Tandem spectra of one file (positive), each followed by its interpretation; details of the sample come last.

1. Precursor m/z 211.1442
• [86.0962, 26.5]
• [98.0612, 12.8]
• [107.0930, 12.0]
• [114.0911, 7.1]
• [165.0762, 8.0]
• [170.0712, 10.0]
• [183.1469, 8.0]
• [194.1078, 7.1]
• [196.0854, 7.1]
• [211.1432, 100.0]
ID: [M+H]+ of C11H18N2O2; a weak lead is Cyclo(proline-leucine), CC(C)CC1NC(=O)C2CCCN2C1=O or something close to it. Elutes at 7.4 min.

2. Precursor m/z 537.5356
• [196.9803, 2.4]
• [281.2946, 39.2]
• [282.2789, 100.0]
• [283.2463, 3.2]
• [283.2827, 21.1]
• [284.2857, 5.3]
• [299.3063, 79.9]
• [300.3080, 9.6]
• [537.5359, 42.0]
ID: [M+H]+ of C34H68N2O2; a weak lead is N-[2-(hexadecanoylamino)ethyl]hexadecanamide, CCCCCCCCCCCCCCCC(=O)NCCNC(=O)CCCCCCCCCCCCCCC or something close to it. Estimated probability 0.67. Elutes at 7.5 min.
Fragment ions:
- 281.2946 C18H37N2+
- 282.2789 C18H36NO+
- 299.3063 C18H39N2O+
- 537.5359 precursor
Candidates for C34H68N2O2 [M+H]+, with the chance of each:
- 0.67 N-[2-(hexadecanoylamino)ethyl]hexadecanamide, CCCCCCCCCCCCCCCC(=O)NCCNC(=O)CCCCCCCCCCCCCCC
- 0.33 not listed

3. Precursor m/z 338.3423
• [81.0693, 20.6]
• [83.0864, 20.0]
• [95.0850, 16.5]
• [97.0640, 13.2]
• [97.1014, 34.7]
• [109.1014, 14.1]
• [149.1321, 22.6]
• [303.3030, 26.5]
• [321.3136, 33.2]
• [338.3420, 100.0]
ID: Tentatively the lipid FA 22:1 amide (C22H43NO, [M+H]+). Estimated probability 0.56. Elutes at 7.8 min.
Fragment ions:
- 81.0693 C6H9+
- 83.0864 C6H11+
- 95.0850 C7H11+
- 97.0640 C6H9O+
- 97.1014 C7H13+
- 109.1014 C8H13+
- 149.1321 C11H17+
- 303.3030 C22H39+ (loss of H2O + NH3)
- 321.3136 C22H41O+ (loss of NH3)

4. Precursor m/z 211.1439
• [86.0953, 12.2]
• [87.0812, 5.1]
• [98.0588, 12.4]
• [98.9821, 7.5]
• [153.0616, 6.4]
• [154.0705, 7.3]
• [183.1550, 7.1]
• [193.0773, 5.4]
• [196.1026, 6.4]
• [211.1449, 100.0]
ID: Ion C11H19N2O2+, likely [M+H]+ of C11H18N2O2; structure open. Elutes at 7.9 min.

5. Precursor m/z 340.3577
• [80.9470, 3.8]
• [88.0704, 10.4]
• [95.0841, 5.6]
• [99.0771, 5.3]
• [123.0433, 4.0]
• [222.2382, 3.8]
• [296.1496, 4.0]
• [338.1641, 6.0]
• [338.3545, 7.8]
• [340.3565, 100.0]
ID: Ion formula probably C22H46NO+. This scan alone may not settle the call. Elutes at 8.0 min.

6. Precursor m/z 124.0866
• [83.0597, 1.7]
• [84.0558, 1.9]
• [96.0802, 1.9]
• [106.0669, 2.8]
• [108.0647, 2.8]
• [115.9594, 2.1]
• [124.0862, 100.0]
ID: Ion formula C6H10N3+; adduct and structure open. Elutes at 8.1 min.

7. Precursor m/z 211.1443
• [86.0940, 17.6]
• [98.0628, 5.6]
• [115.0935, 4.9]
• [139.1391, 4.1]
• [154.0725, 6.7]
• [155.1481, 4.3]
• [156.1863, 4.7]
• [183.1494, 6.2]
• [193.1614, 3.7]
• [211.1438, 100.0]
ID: Ion formula C11H19N2O2+; adduct and structure open. Elutes at 8.5 min.

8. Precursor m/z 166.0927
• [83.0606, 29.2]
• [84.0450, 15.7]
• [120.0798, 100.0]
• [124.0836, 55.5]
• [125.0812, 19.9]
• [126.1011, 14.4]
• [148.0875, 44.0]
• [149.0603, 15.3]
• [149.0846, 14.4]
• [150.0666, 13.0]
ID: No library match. Formula: undetermined. Elutes at 8.6 min.

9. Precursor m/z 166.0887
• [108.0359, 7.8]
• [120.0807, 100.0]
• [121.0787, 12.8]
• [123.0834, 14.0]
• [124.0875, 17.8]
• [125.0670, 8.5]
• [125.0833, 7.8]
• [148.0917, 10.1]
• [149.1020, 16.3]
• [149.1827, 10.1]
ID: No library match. Formula: undetermined. Mass differences fit HNCO to 123.0834. Elutes at 8.6 min.

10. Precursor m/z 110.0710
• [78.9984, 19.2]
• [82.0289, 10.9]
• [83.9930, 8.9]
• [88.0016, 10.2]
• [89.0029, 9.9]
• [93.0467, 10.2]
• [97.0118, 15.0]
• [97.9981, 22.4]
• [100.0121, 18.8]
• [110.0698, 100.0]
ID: Ion formula C5H8N3+; adduct and structure open. This scan alone may not settle the call. Elutes at 8.7 min.

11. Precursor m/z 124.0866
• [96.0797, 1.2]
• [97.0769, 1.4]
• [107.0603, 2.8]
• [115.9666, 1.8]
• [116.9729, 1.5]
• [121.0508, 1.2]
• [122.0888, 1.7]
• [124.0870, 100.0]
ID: Ion C6H10N3+, likely [M+H]+ of C6H9N3; structure open. Elutes at 8.8 min.

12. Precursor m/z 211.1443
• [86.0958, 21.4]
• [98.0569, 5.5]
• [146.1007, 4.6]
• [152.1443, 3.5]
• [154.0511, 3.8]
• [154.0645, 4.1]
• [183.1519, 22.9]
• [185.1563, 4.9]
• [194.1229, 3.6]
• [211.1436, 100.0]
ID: Ion C11H19N2O2+, likely [M+H]+ of C11H18N2O2; structure open. Elutes at 9.0 min.

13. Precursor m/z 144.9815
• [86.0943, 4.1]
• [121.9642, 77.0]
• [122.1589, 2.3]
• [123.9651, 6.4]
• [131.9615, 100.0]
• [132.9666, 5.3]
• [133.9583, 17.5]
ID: Likely inorganic or metal-containing ion. Estimated probability 0.80. Elutes at 9.1 min.

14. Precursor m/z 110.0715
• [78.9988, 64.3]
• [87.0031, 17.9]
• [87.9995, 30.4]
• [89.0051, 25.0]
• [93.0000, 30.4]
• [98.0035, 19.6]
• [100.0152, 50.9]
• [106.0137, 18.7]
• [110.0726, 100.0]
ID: Ion formula C5H8N3+; adduct and structure open. This scan alone may not settle the call. Elutes at 9.3 min.

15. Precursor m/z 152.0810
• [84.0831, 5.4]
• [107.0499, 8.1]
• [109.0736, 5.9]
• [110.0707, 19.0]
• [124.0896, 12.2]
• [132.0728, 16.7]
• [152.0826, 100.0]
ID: Ion formula probably C7H10N3O+. Elutes at 9.5 min.

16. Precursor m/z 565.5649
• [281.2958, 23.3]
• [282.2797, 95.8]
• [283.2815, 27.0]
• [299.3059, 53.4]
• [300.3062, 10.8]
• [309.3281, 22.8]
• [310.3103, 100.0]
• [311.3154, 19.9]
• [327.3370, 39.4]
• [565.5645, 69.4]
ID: Likely N-[2-(hexadecanoylamino)ethyl]octadecanamide, CCCCCCCCCCCCCCCCCC(=O)NCCNC(=O)CCCCCCCCCCCCCCC or a close isomer (C36H72N2O2, [M+H]+). Estimated probability 0.72. Elutes at 9.5 min.
Fragment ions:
- 281.2958 C18H37N2+
- 282.2797 C18H36NO+
- 299.3059 C18H39N2O+
- 309.3281 C20H41N2+
- 310.3103 C20H40NO+
- 327.3370 C20H43N2O+
- 565.5645 precursor
Candidates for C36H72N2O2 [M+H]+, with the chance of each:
- 0.72 N-[2-(hexadecanoylamino)ethyl]octadecanamide, CCCCCCCCCCCCCCCCCC(=O)NCCNC(=O)CCCCCCCCCCCCCCC
- 0.28 not listed

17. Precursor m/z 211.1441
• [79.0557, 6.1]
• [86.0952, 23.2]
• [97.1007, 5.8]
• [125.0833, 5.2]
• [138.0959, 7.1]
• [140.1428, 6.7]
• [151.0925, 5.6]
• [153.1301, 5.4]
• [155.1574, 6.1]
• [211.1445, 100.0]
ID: Ion C11H19N2O2+, likely [M+H]+ of C11H18N2O2; structure open. Estimated probability 0.85. Elutes at 9.5 min.
Fragment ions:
- 86.0952 C5H12N+
- 97.1007 C7H13+
- 140.1428 C9H18N+ (loss of C2HNO2)
- 211.1445 precursor

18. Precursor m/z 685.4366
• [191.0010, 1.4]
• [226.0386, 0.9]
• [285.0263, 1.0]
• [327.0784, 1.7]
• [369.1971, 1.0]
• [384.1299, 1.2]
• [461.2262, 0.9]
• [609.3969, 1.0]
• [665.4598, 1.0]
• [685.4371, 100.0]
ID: Ion formula probably C42H63NaO4P+. This scan alone may not settle the call. Elutes at 9.6 min.

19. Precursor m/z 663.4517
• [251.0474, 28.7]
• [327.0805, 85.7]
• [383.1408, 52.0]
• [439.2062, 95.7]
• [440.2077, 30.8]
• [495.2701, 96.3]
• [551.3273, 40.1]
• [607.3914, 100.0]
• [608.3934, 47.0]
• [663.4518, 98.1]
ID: [M+H]+ of C42H63O4P, probably Tris(2,4-di-tert-butylphenyl)phosphate, CC(C)(C)c1ccc(OP(=O)(Oc2ccc(C(C)(C)C)cc2C(C)(C)C)Oc2ccc(C(C)(C)C)cc2C(C)(C)C)c(C(C)(C)C)c1. Elutes at 9.6 min.

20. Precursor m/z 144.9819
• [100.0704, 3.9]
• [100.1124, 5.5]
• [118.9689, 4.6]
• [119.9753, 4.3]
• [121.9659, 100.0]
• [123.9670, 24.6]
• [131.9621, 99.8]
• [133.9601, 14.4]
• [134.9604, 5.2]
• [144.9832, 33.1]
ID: Likely inorganic or metal-containing ion. Estimated probability 0.80. Elutes at 9.6 min.

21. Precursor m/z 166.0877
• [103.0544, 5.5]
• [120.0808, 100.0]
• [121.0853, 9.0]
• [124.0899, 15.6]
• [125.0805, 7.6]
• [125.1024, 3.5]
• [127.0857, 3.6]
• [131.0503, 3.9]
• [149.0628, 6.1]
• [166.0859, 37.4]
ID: [M+H]+ of C9H11NO2, probably Phenylalanine, NC(Cc1ccccc1)C(=O)O. Likely class: Carboxylic acids and derivatives. Estimated probability 0.87. Elutes at 9.8 min.
Fragment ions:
- 103.0544 C8H7+ (loss of CH5NO2)
- 166.0859 precursor
Candidates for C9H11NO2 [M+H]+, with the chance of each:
- 0.87 Phenylalanine, NC(Cc1ccccc1)C(=O)O
- 0.13 not listed

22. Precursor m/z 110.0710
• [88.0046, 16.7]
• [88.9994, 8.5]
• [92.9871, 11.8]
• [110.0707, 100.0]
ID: Ion C5H8N3+, likely [M+H]+ of C5H7N3; structure open. Elutes at 9.9 min.

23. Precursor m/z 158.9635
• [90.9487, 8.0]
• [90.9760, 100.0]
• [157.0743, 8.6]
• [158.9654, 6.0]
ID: Reads as salt cluster ion (C2H2O4Na3+). This scan alone may not settle the call. Estimated probability 0.93. Elutes at 9.9 min.

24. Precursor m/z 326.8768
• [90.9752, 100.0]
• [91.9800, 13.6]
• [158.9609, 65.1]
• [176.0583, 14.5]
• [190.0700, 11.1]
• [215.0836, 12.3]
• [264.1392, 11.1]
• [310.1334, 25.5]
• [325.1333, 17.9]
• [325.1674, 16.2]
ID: Reads as salt cluster ion (C2H4O4Cl2F3Na3K+). This scan alone may not settle the call. Estimated probability 0.95. Elutes at 9.9 min.

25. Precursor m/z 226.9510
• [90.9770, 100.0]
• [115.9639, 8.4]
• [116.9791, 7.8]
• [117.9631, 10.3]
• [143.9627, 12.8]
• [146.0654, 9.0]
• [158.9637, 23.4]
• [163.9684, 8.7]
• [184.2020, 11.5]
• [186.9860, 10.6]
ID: Reads as salt cluster ion (C3HO4F3Na3+). This scan alone may not settle the call. Estimated probability 0.95. Elutes at 9.9 min.

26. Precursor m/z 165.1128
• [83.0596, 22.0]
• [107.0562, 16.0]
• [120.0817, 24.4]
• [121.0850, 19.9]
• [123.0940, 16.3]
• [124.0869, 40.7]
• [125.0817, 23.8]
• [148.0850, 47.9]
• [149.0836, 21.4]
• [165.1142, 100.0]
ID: Ion formula C8H13N4+; adduct and structure open. This scan alone may not settle the call. Elutes at 10.0 min.

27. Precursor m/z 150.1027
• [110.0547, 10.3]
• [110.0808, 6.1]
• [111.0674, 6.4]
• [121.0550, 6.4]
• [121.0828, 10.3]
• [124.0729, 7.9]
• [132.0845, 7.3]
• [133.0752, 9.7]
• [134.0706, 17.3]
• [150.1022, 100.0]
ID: Ion formula probably C8H12N3+. Elutes at 10.0 min.

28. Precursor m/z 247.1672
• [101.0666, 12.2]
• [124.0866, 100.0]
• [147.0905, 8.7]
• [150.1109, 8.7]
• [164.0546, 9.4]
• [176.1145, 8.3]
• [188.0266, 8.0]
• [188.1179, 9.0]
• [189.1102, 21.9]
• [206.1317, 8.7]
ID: Ion formula probably C16H23O2+. This scan alone may not settle the call. Some main peaks are unassigned, so the spectrum may be mixed. Elutes at 10.0 min.

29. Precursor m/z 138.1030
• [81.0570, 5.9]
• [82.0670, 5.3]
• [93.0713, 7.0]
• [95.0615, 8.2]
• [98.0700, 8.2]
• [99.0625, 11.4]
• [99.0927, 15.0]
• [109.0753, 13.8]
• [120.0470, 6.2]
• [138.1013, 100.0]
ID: Ion C7H12N3+, likely [M+H]+ of C7H11N3; structure open. Estimated probability 0.81. Elutes at 10.0 min.
Fragment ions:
- 95.0615 C5H7N2+ (loss of C2H5N)
- 98.0700 C4H8N3+ (loss of C3H4)
- 99.0927 C5H11N2+ (loss of C2HN)
- 109.0753 C6H9N2+ (loss of CH3N)
- 138.1013 precursor
Candidates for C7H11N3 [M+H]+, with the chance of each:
- 0.05 N-methyl-4-(methylideneamino)-3,4-dihydropyridin-6-amine, C=NC1C=C(NC)N=CC1
- 0.04 2-methyl-4,5,6,7-tetrahydropyrazolo[4,3-c]pyridine, Cn1cc2c(n1)CCNC2
- 0.04 3-methyl-4,5,6,7-tetrahydro-3aH-pyrazolo[4,3-c]pyridine, CC1=NN=C2CCNCC12
- 0.87 not listed

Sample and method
Species named by the depositors: Homo sapiens
MS platform: maXis
Preparation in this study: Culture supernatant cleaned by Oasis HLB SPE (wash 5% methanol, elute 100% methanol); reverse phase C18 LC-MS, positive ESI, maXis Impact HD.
Sample: extract: SPE, 100% methanol elution; setting: aerobic; medium: reinforced clostridial medium; strain: Cardiobacterium valvarum F0432; method: C18 reverse phase, positive ESI, maXis Impact HD; material: culture supernatant
Data set: HMP cultures full set
Keywords: bacteria, cultures, gut
Accession: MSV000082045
